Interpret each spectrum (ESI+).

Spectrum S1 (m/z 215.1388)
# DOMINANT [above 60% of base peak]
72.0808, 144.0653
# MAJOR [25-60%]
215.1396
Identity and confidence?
The ion is C10H19N2O3+. This ion alone may not settle the call. CE 30.
Peak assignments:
- 215.1396 = C10H19N2O3+ precursor
- 144.0653 = C6H10NO3+ (loss of C4H9N)
- 72.0808 = C4H10N+

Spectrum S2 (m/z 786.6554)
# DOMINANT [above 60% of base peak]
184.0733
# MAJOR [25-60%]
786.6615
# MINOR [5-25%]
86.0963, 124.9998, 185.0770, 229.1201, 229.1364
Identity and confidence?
[M+H]+ of SM 40:2;O2, C45H89N2O6P. What was isolated is the M+1 isotope of that ion. CE 30.

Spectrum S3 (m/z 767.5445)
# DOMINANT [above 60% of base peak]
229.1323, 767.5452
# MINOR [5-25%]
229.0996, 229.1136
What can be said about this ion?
Ion formula probably C41H81KN2O6P+. This ion alone may not settle the call. CE 30.

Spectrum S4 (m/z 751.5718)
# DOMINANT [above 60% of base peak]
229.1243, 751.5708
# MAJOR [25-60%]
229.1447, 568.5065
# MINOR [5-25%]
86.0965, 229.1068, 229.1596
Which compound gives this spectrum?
Ion formula probably C41H81N2NaO6P+. Likely class: Sphingolipids. CE 30.
Peak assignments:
- 751.5708 = C41H81N2NaO6P+ precursor
- 568.5065 = C36H67NNaO2+
- 86.0965 = C5H12N+

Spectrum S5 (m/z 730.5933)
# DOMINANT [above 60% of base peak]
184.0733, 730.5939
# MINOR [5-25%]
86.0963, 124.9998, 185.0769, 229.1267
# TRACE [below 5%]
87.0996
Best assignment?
[M+H]+ of SM 36:2;O2, C41H81N2O6P. What was isolated is the M+1 isotope of that ion. CE 30.

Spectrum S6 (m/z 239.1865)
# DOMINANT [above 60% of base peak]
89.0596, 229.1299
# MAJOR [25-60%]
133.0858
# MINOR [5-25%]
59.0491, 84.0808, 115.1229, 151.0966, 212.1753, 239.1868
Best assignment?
Ion formula probably C12H23N4O+. This ion alone may not settle the call. CE 30.

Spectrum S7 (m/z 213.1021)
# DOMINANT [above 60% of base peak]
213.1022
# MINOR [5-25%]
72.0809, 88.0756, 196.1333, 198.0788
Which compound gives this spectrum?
Ion C13H13N2O+, likely [M+H]+ of C13H12N2O; structure open. CE 30.

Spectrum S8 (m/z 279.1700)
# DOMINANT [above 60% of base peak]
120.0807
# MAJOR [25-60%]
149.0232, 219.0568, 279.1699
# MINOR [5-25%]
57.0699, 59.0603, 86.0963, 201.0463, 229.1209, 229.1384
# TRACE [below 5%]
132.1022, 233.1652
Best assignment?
Tentatively H-Ile-Phe, CCC(C)C(N)C(=O)NC(Cc1ccccc1)C(=O)O or a related isomer (C15H22N2O3, [M+H]+). Likely class: Carboxylic acids and derivatives. CE 30.
Possible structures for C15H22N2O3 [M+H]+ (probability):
- H-Leu-Phe-OH, CC(C)CC(N)C(=O)NC(Cc1ccccc1)C(=O)O (0.12)
- H-Phe-Leu-OH, CC(C)CC(NC(=O)C(N)Cc1ccccc1)C(=O)O (0.06)
- H-Ile-Phe, CCC(C)C(N)C(=O)NC(Cc1ccccc1)C(=O)O (0.05)
- Phenylalanylisoleucine, CCC(C)C(NC(=O)C(N)Cc1ccccc1)C(=O)O (0.03)
- other (0.74)
Peak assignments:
- 279.1699 = C15H23N2O3+ precursor
- 233.1652 = C14H21N2O+ (loss of CH2O2)
- 149.0232 = C8H5O3+
- 132.1022 = C6H14NO2+
- 120.0807 = C8H10N+
- 86.0963 = C5H12N+
- 59.0603 = C2H7N2+
- 57.0699 = C4H9+

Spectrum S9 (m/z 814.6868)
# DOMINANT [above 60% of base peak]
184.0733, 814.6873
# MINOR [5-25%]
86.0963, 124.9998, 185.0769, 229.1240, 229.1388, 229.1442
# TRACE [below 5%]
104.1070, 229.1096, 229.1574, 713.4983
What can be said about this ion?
[M+H]+ of SM 42:2;O2, C47H93N2O6P. What was isolated is the M+1 isotope of that ion. CE 30.

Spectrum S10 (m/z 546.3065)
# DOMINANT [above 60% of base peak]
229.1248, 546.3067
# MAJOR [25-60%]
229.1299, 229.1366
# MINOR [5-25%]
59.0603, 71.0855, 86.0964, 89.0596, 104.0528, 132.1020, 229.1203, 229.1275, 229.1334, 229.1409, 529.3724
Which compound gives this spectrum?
Fragments with one fitting formula: 132.1020 C6H14NO2+, 89.0596 C4H9O2+, 86.0964 C5H12N+, 71.0855 C5H11+, 59.0603 C2H7N2+. CE 30.

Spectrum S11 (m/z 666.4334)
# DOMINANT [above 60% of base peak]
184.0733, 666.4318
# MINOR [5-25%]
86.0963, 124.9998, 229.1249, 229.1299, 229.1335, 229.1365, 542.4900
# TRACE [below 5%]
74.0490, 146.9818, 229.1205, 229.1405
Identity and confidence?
Tentatively the lipid PC 25:1;O2 (C33H64NO10P, [M+H]+). CE 30.
Peak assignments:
- 666.4318 = C33H65NO10P+ precursor
- 184.0733 = C5H15NO4P+
- 124.9998 = C2H6O4P+
- 86.0963 = C5H12N+

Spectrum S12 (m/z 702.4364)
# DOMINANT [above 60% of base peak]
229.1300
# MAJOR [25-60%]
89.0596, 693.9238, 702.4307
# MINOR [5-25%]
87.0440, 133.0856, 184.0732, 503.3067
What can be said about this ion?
Fragments with one fitting formula: 133.0856 C6H13O3+, 89.0596 C4H9O2+, 87.0440 C4H7O2+. CE 30.

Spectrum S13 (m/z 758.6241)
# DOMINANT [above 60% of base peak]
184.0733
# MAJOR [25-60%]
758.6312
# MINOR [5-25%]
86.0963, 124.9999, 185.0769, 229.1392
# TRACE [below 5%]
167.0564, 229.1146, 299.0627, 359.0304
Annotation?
[M+H]+ of SM 38:2;O2, C43H85N2O6P. What was isolated is the M+1 isotope of that ion. CE 30.

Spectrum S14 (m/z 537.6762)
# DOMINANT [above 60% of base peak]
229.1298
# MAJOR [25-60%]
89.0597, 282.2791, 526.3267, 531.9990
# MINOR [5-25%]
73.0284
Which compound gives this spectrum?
Fragments with one fitting formula: 89.0597 C4H9O2+, 73.0284 C3H5O2+. CE 30.

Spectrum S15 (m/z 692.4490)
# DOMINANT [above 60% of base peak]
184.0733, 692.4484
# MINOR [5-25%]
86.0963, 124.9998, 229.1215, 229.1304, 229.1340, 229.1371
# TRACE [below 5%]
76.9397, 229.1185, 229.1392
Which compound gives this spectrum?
Ion formula probably C35H67NO10P+. CE 30.
Peak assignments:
- 692.4484 = C35H67NO10P+ precursor
- 184.0733 = C5H15NO4P+
- 124.9998 = C2H6O4P+
- 86.0963 = C5H12N+

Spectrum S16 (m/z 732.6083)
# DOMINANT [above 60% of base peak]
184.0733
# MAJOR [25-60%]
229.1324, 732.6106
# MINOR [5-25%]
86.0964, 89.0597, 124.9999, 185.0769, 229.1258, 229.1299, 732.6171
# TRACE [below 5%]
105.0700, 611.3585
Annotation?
The ion is C41H84N2O6P+. What was isolated is the M+1 isotope of that ion. CE 30.

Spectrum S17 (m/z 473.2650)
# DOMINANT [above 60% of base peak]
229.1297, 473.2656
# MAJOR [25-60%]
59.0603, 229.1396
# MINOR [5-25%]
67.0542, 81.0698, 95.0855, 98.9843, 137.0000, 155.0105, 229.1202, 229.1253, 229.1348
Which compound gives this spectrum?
Fragments with one fitting formula: 95.0855 C7H11+, 81.0698 C6H9+, 67.0542 C5H7+, 59.0603 C2H7N2+. CE 30.

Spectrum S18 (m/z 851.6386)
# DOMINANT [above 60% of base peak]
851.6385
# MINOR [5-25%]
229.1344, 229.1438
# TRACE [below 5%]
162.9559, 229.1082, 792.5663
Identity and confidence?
Probably SM 42:2;O2, C47H93N2O6P, as [M+K]+. This ion alone may not settle the call. CE 30.
Peak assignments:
- 851.6385 = C47H93KN2O6P+ precursor
- 792.5663 = C44H84KNO6P+ (loss of C3H9N)
- 162.9559 = C2H5KO4P+

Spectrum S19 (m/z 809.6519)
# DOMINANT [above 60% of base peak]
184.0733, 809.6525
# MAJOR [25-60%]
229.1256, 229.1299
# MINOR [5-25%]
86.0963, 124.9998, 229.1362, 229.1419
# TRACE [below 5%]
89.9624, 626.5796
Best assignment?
Ion C47H90N2O6P+, likely [M+H]+ of C47H89N2O6P; structure open. Likely class: Sphingolipids. CE 30.
Peak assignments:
- 809.6525 = C47H90N2O6P+ precursor
- 184.0733 = C5H15NO4P+
- 124.9998 = C2H6O4P+
- 86.0963 = C5H12N+

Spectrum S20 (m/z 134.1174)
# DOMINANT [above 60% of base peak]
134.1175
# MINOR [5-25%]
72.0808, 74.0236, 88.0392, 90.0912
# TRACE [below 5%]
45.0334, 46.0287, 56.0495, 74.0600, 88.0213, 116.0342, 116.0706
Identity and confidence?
Ion formula probably C6H16NO2+. Likely class: Organonitrogen compounds. CE 30.
Peak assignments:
- 134.1175 = C6H16NO2+ precursor
- 90.0912 = C4H12NO+ (loss of C2H4O)
- 74.0600 = C3H8NO+ (loss of C3H8O)
- 72.0808 = C4H10N+ (loss of C2H6O2)
- 56.0495 = C3H6N+ (loss of C3H10O2)
- 46.0287 = CH4NO+ (loss of C5H12O)
- 45.0334 = C2H5O+ (loss of C4H11NO)

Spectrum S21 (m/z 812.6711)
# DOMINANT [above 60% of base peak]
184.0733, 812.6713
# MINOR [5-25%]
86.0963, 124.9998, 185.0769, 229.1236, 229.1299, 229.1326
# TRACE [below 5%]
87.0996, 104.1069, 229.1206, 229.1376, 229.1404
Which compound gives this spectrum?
Probably SM 42:3;O2, C47H91N2O6P, as [M+H]+. What was isolated is the M+1 isotope of that ion. CE 30.

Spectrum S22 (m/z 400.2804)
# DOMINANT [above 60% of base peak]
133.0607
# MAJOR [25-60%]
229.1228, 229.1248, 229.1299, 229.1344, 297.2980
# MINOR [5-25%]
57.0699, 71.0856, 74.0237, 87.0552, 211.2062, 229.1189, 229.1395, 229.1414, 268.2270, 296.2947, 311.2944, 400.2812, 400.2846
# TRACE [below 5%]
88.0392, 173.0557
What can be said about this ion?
Fragments with one fitting formula: 87.0552 C3H7N2O+, 74.0237 C2H4NO2+, 71.0856 C5H11+, 57.0699 C4H9+. CE 30.
